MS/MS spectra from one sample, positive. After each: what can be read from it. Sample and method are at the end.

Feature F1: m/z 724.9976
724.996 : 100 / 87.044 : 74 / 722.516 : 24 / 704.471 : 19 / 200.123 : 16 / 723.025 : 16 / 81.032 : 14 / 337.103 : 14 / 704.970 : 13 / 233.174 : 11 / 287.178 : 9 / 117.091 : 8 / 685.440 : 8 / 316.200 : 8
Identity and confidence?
Small ions: 117.091 C6H13O2+, 87.044 C4H7O2+. Retention time: 8.6 min.

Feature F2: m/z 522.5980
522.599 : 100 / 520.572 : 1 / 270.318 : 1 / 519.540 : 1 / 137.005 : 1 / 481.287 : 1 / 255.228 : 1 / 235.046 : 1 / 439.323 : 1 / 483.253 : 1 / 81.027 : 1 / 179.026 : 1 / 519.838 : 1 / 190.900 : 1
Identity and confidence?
Ion formula probably C36H76N+. Retention time: 8.5 min.

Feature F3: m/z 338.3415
338.341 : 100 <C22H44NO+ precursor> / 321.314 : 15 <C22H41O+ (loss of NH3)> / 83.086 : 6 <C6H11+> / 303.306 : 6 / 97.101 : 4 <C7H13+> / 135.116 : 4 / 114.091 : 4 <C6H12NO+> / 322.319 : 4 / 121.101 : 3 <C9H13+> / 95.085 : 3 <C7H11+> / 139.110 : 2 / 111.115 : 2 / 184.168 : 2 / 128.107 : 2 <C7H14NO+>
Identity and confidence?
A weak lead: FA 22:1 amide, C22H43NO, [M+H]+. Retention time: 8.3 min.

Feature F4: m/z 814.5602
814.561 : 100 <C42H82NNaO10P+ precursor> / 117.088 : 26 / 337.102 : 16 / 255.157 : 13 <C12H24NaO4+> / 175.129 : 13 / 812.077 : 13 / 447.289 : 13 <C30H39O3+> / 313.201 : 11 <C17H29O5+> / 81.034 : 10 <C5H5O+> / 291.219 : 10 <C18H29NO2+•> / 811.099 : 8 / 99.080 : 8 <C6H11O+> / 621.426 : 7 <C34H63NaO6P+> / 234.173 : 7
What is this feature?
Ion formula probably C42H82NNaO10P+. A better scan would help confirm this. Retention time: 8.8 min.

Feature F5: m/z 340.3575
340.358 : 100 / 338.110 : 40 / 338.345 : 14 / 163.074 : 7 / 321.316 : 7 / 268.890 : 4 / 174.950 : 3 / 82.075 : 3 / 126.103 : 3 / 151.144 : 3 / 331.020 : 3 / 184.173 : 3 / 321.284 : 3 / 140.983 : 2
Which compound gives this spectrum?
Ion formula probably C22H46NO+. A better scan would help confirm this. Retention time: 8.6 min.

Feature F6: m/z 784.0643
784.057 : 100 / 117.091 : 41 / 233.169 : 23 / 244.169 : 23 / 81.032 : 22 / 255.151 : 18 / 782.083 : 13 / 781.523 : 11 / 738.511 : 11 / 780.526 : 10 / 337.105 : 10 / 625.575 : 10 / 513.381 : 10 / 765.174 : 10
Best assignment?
Small ions: 117.091 C6H13O2+. Retention time: 8.5 min.

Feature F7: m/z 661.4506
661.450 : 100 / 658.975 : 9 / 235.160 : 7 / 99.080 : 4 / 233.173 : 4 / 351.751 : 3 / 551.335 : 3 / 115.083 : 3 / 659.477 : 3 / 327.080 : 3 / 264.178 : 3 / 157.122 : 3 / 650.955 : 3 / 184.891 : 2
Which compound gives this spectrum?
Small ions: 157.122 C9H17O2+, 99.080 C6H11O+. Retention time: 8.5 min.

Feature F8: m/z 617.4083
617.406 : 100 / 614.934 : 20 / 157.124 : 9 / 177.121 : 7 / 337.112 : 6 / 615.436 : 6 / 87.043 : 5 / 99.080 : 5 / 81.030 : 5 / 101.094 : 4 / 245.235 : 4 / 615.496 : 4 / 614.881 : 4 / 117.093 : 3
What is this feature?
Ion formula probably C36H57O8+. A better scan would help confirm this. Retention time: 8.5 min.

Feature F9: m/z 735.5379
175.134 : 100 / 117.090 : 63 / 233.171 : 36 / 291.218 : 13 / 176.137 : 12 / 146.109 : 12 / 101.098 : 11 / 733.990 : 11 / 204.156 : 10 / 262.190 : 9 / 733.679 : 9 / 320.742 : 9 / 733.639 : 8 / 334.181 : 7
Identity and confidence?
Not annotated. Retention time: 8.4 min.

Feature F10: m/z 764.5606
175.133 : 100 <C9H19O3+> / 117.090 : 84 <C6H13O2+> / 233.174 : 38 <C12H25O4+> / 291.217 : 21 / 108.083 : 13 / 204.158 : 12 / 337.105 : 12 / 101.072 : 10 / 101.092 : 9 / 176.135 : 9 / 262.200 : 9 <C13H28NO4+> / 422.802 : 8 / 173.119 : 7 / 99.077 : 7
Best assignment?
Ion formula probably C44H79NO7P+. A better scan would help confirm this. Retention time: 8.5 min.

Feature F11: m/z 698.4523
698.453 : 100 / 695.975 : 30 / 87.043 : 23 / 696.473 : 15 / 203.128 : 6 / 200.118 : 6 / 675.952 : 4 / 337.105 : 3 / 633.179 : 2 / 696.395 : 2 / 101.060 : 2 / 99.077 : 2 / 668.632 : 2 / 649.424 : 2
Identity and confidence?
Small ions: 87.043 C4H7O2+. Retention time: 8.4 min.

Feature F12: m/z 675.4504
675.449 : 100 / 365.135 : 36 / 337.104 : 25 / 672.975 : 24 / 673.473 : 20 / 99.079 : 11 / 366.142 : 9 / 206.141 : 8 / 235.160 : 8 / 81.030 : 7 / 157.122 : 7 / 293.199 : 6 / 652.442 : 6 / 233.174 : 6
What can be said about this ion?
Small ions: 157.122 C9H17O2+. Retention time: 8.8 min.

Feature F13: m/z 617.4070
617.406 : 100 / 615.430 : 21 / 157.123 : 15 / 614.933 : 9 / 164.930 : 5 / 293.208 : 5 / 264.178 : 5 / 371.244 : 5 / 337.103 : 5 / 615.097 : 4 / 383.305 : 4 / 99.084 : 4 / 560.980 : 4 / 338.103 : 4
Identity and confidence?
Ion formula probably C36H57O8+. A better scan would help confirm this. Retention time: 8.5 min.

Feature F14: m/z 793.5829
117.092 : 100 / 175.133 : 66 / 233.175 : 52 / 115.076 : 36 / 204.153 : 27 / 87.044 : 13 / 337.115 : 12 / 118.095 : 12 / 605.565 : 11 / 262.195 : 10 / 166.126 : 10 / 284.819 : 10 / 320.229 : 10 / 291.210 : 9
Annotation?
Small ions: 117.092 C6H13O2+, 115.076 C6H11O2+, 87.044 C4H7O2+. Retention time: 8.8 min.

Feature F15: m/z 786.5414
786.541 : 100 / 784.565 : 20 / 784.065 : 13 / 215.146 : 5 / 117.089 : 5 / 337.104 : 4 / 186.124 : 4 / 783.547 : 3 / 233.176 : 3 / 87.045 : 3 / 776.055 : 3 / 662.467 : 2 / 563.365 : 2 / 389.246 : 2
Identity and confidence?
Ion formula probably C46H77NO7P+. A better scan would help confirm this. Retention time: 8.5 min.

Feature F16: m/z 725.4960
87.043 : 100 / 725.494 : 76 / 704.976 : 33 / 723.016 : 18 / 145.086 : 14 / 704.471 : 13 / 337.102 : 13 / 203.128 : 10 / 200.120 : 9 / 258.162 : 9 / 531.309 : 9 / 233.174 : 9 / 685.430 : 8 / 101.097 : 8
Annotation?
Small ions: 145.086 C7H13O3+, 87.043 C4H7O2+. Retention time: 8.6 min.

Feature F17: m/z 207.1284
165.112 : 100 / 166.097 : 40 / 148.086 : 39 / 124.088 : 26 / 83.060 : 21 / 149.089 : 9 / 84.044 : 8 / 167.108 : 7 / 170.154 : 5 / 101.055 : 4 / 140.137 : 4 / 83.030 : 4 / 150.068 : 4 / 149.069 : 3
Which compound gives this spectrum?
No annotation. Retention time: 8.7 min.

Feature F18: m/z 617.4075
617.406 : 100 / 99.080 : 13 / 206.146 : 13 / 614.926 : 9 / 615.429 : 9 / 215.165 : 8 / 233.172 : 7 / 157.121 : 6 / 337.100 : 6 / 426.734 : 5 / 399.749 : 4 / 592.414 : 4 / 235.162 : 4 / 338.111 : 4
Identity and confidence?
Ion formula probably C36H57O8+. A better scan would help confirm this. Retention time: 8.5 min.

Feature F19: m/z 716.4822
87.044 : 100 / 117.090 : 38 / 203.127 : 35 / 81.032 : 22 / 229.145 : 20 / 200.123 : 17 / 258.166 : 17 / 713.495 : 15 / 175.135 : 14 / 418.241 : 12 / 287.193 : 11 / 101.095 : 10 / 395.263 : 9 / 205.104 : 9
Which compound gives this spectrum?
Small ions: 87.044 C4H7O2+. Retention time: 8.6 min.

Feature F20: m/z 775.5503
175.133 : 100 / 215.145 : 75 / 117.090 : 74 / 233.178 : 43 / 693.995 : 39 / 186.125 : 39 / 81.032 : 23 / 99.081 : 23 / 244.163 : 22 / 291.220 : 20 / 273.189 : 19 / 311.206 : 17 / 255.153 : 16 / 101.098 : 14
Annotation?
Small ions: 99.081 C6H11O+. Retention time: 8.5 min.

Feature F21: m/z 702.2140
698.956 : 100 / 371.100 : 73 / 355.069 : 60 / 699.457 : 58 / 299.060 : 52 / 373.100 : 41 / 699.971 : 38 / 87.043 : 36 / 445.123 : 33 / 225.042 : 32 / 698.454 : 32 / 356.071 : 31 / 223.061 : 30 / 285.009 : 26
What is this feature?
Reads as siloxane background ion. A better scan would help confirm this. Retention time: 8.6 min.

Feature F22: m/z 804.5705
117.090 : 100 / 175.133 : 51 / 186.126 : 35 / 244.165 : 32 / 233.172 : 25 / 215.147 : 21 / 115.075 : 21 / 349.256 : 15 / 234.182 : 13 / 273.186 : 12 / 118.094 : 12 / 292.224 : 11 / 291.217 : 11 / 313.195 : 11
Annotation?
No annotation. Retention time: 8.7 min.

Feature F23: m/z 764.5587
117.091 : 100 <C6H13O2+> / 175.133 : 54 <C9H19O3+> / 233.176 : 31 <C15H23NO+•> / 407.302 : 21 <C24H41NO4+•> / 262.200 : 13 <C13H28NO4+> / 99.079 : 9 <C6H11O+> / 197.012 : 9 / 581.431 : 9 <C34H62O5P+> / 178.154 : 8 / 204.156 : 8 / 217.168 : 8 / 291.210 : 8 <C22H27+> / 477.369 : 7 <C26H54O5P+> / 262.164 : 6
Which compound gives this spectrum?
A weak lead: PC O-36:6, C44H78NO7P, [M+H]+. A better scan would help confirm this. Retention time: 8.5 min.

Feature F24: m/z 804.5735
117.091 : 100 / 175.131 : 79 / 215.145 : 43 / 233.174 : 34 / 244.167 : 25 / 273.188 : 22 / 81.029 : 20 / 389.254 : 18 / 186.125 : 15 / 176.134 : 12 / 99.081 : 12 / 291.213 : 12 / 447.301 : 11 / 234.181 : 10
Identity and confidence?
Small ions: 117.091 C6H13O2+, 99.081 C6H11O+. Retention time: 8.7 min.

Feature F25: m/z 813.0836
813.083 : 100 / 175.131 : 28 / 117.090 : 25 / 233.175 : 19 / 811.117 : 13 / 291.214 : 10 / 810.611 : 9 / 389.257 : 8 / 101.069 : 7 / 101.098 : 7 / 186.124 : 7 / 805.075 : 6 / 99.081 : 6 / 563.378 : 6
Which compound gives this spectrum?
Small ions: 99.081 C6H11O+. Retention time: 8.7 min.

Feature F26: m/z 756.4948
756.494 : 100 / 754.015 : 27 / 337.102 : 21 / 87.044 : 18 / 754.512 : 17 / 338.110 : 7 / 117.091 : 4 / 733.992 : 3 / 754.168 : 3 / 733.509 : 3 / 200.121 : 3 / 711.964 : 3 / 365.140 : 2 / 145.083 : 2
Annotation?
Small ions: 117.091 C6H13O2+, 87.044 C4H7O2+. Retention time: 8.7 min.

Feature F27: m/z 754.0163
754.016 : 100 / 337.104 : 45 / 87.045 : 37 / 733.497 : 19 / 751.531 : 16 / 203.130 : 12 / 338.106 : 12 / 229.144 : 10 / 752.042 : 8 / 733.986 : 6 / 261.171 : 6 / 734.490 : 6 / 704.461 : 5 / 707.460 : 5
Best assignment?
Small ions: 87.045 C4H7O2+. Retention time: 8.8 min.

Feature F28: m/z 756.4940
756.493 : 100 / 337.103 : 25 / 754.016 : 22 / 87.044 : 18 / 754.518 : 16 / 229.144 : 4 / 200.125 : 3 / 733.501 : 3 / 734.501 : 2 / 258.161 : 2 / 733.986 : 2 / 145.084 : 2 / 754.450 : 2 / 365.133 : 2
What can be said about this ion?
Ion formula probably C40H70NO12+. A better scan would help confirm this. Retention time: 8.7 min.

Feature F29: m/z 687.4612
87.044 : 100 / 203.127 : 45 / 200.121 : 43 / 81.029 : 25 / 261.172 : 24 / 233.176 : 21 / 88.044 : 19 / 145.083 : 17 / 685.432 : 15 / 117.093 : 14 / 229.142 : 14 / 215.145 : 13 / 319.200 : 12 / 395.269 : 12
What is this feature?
Small ions: 87.044 C4H7O2+. Retention time: 8.5 min.

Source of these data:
Mass spectrometer: maXis
Sample metadata: run type: blank
Title: Danone fermentation study
Repository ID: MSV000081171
